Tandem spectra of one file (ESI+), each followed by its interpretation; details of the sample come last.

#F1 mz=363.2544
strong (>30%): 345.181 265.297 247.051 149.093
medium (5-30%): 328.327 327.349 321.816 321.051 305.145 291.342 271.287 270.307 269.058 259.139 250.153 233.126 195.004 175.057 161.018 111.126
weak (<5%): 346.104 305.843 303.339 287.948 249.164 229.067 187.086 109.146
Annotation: Best ion formula, uncertain: C22H35O4+. This scan alone may not settle the call. Some main peaks are unassigned, so the spectrum may be mixed. RT 118 s.

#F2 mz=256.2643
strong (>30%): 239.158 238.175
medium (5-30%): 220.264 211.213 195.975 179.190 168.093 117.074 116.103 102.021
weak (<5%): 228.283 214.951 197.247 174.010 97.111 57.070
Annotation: Best ion formula, uncertain: C16H34NO+. This scan alone may not settle the call. Some main peaks are unassigned, so the spectrum may be mixed. RT 124 s.

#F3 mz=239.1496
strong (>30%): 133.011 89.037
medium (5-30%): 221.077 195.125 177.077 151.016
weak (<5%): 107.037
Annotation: Composition C10H23O6+; not identified further. This scan alone may not settle the call. Some main peaks are unassigned, so the spectrum may be mixed. RT 146 s.

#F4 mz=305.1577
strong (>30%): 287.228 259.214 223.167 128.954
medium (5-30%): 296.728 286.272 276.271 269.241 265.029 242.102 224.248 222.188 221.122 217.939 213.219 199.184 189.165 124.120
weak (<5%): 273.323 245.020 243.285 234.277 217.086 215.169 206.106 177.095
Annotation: Composition C12H26NaO7+; not identified further. Another ion of the same compound would help confirm this. Some main peaks are unassigned, so the spectrum may be mixed. RT 150 s.

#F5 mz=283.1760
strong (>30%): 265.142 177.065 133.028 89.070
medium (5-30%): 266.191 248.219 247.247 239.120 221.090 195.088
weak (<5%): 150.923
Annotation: Composition C12H27O7+; not identified further. This scan alone may not settle the call. Some main peaks are unassigned, so the spectrum may be mixed. RT 152 s.

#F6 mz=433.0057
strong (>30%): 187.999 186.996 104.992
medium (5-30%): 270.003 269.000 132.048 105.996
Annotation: Reads as salt cluster ion (C10H15O10Na6+). Confidence 0.68. RT 161 s.

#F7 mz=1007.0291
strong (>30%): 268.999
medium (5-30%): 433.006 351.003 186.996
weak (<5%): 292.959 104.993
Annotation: Reads as salt cluster ion (C24H36O24Na13+). Confidence 0.54. RT 161 s.

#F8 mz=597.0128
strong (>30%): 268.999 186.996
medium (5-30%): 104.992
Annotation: Reads as salt cluster ion (C14H21O14Na8+). Confidence 0.94. RT 165 s.

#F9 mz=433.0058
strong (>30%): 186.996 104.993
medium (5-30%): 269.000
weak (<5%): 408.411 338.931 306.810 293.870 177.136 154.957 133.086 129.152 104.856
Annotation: Reads as salt cluster ion (C10H15O10Na6+). Confidence 0.87. RT 173 s.

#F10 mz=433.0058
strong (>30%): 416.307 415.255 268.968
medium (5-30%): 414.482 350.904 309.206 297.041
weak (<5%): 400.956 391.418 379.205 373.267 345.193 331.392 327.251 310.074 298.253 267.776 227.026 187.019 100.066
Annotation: Reads as salt cluster ion (C10H15O10Na6+). This scan alone may not settle the call. Confidence 0.85. RT 174 s.

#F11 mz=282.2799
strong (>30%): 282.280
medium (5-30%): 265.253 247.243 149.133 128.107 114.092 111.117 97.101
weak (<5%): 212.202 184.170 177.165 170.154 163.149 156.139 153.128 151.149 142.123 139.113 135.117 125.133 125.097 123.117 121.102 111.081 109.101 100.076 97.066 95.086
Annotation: A weak lead: FA 18:1 amide, C18H35NO, [M+H]+. Confidence 0.61. RT 176 s.
Assigned peaks: 95.086 C7H11+ | 97.066 C6H9O+ | 97.101 C7H13+ | 100.076 C5H10NO+ | 109.101 C8H13+ | 111.081 C7H11O+ | 111.117 C8H15+ | 114.092 C6H12NO+ | 121.102 C9H13+ | 123.117 C9H15+ | 125.097 C8H13O+ | 125.133 C9H17+ | 128.107 C7H14NO+ | 135.117 C10H15+ | 139.113 C9H15O+ | 142.123 C8H16NO+ | 149.133 C11H17+ | 151.149 C11H19+ | 153.128 C10H17O+ | 156.139 C9H18NO+ | 170.154 C10H20NO+ | 184.170 C11H22NO+ | 212.202 C13H26NO+ | 247.243 C18H31+ | 265.253 C18H33O+ | 282.280 C18H36NO+ (precursor)

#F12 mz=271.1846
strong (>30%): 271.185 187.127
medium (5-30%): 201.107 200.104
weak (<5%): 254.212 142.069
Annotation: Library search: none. Tentative formulas, best first: C14H27N2OS+ 0.57. The first would be C14H26N2OS as [M+H]+. RT 186 s.

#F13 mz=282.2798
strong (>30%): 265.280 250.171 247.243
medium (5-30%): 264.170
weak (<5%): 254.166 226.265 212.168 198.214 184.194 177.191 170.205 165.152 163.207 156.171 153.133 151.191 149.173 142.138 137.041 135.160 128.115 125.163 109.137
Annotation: Best ion formula, uncertain: C18H36NO+. Some main peaks are unassigned, so the spectrum may be mixed. RT 191 s.

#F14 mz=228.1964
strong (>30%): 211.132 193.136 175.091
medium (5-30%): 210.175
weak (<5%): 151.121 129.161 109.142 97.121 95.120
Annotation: Composition C13H26NO2+; not identified further. This scan alone may not settle the call. Some main peaks are unassigned, so the spectrum may be mixed. RT 192 s.

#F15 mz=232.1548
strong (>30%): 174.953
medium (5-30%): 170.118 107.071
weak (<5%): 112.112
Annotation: Composition C11H22NO4+; not identified further. This scan alone may not settle the call. Some main peaks are unassigned, so the spectrum may be mixed. RT 196 s.

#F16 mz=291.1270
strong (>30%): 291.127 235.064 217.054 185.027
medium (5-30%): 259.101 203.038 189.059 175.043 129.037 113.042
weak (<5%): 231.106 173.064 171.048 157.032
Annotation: Best ion formula, uncertain: C13H23O5S+. Confidence 0.66. RT 199 s.
Assigned peaks: 113.042 C6H9S+ | 129.037 C6H9OS+ | 157.032 C7H9O2S+ | 175.043 C7H11O3S+ | 189.059 C8H13O3S+ | 203.038 C8H11O4S+ | 217.054 C9H13O4S+ | 235.064 C9H15O5S+ | 259.101 C12H19O4S+ | 291.127 C13H23O5S+ (precursor)

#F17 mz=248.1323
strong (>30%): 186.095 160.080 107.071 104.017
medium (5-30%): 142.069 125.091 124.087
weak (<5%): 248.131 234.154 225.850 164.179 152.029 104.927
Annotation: C11H22NO3S+; most likely C11H21NO3S as [M+H]+. No structure assigned. Confidence 0.83. RT 200 s.
Assigned peaks: 104.017 C3H6NOS+ | 107.071 C4H11O3+ | 142.069 C7H12NS+ | 160.080 C7H14NOS+ | 186.095 C9H16NOS+ | 248.131 C11H22NO3S+ (precursor)
Structure candidates for C11H21NO3S [M+H]+, most likely first: OCCOCCOC(=S)NC1CCCCC1 (in silico) 0.21 | not listed 0.79

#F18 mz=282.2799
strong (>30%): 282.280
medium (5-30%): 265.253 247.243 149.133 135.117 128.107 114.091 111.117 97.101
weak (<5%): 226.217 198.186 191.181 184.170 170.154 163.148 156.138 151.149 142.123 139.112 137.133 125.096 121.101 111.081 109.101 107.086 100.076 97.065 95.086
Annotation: A weak lead: FA 18:1 amide, C18H35NO, [M+H]+. Confidence 0.61. RT 202 s.
Assigned peaks: 95.086 C7H11+ | 97.065 C6H9O+ | 97.101 C7H13+ | 100.076 C5H10NO+ | 107.086 C8H11+ | 109.101 C8H13+ | 111.081 C7H11O+ | 111.117 C8H15+ | 114.091 C6H12NO+ | 121.101 C9H13+ | 125.096 C8H13O+ | 128.107 C7H14NO+ | 135.117 C10H15+ | 137.133 C10H17+ | 139.112 C9H15O+ | 142.123 C8H16NO+ | 149.133 C11H17+ | 151.149 C11H19+ | 156.138 C9H18NO+ | 170.154 C10H20NO+ | 184.170 C11H22NO+ | 198.186 C12H24NO+ | 226.217 C14H28NO+ | 247.243 C18H31+ | 265.253 C18H33O+ | 282.280 C18H36NO+ (precursor)

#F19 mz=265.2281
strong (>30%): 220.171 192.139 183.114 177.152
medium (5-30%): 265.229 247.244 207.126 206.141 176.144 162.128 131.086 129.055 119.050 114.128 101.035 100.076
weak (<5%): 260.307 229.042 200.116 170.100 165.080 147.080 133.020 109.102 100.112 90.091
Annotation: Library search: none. No confident formula. Mass differences fit C2H7N to 220.171. By mass alone: 162.128 C11H16N+, 114.128 C7H16N+, 100.076 C5H10NO+. RT 208 s.

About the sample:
Sample origin: Homo sapiens
Mass spectrometer: LTQ Orbitrap Velos
This injection: strain: HEK293T-ACE2; treatment: SARS-CoV-2 infection (USA-WA1/2020); material: cells
Study: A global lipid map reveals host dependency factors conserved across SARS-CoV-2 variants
